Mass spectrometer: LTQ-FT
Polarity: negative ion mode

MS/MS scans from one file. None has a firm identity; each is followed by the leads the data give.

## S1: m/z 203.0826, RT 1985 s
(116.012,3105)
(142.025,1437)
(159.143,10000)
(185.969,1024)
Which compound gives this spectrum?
Best ion formula, uncertain: C11H11N2O2-. Some main peaks are unassigned, so the spectrum may be mixed.

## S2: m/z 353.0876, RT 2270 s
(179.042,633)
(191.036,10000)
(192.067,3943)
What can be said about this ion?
Best ion formula, uncertain: C16H17O9-. A better scan would help confirm this. Confidence 0.79.
Peaks: 191.036 = C10H7O4- loss of C6H10O5

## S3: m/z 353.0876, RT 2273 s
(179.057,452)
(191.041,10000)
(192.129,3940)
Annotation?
Best ion formula, uncertain: C16H17O9-. A better scan would help confirm this.

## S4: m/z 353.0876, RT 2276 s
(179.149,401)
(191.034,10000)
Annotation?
Best ion formula, uncertain: C16H17O9-. Confidence 0.80.
Peaks: 191.034 = C10H7O4- loss of C6H10O5

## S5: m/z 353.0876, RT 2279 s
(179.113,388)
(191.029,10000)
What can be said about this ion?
Best ion formula, uncertain: C16H17O9-. A better scan would help confirm this. Some main peaks are unassigned, so the spectrum may be mixed.

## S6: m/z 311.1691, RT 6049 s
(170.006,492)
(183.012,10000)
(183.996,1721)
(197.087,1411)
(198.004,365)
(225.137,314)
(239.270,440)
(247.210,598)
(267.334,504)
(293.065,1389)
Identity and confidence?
Likely formula C17H28O3S ([M-H]-, ion C17H27O3S-). Likely class: Benzene and substituted derivatives. Confidence 0.84.
Peaks: 183.012 = C8H7O3S- loss of C9H20
Ranked candidates for C17H28O3S [M-H]-: 4-undecylbenzenesulfonic acid, CCCCCCCCCCCc1ccc(S(=O)(=O)O)cc1, p=0.44 | C11-LAS, CCCCCCC(CCCC)c1ccc(S(=O)(=O)O)cc1, p=0.03 | 4-undecan-3-ylbenzenesulfonic acid, CCCCCCCCC(CC)c1ccc(S(=O)(=O)O)cc1, p=0.03 | not listed, p=0.50
